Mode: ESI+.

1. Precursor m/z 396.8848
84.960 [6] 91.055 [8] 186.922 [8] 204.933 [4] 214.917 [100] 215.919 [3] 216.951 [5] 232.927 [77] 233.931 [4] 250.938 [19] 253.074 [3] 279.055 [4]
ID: Likely inorganic or metal-containing ion. (p = 0.80). Retention 70 s.

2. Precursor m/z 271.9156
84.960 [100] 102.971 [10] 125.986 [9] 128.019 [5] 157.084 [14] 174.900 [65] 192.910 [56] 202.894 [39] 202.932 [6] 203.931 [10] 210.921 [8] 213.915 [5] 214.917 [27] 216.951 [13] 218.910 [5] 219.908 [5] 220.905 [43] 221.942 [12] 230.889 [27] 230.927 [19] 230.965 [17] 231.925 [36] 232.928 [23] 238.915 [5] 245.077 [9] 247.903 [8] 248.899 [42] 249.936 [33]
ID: Likely inorganic or metal-containing ion. (p = 0.80). Retention 71 s.

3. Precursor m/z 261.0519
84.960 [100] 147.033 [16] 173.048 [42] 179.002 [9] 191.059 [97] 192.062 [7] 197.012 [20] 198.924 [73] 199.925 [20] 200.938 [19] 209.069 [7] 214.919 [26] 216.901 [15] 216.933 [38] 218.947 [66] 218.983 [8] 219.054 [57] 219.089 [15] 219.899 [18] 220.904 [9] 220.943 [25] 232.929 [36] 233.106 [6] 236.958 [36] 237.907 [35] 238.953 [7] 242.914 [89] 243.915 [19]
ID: Likely inorganic or metal-containing ion. (p = 0.80). Retention 71 s.

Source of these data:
The study covers: Bacteria, Fungi
MS platform: Q Exactive Plus
Sample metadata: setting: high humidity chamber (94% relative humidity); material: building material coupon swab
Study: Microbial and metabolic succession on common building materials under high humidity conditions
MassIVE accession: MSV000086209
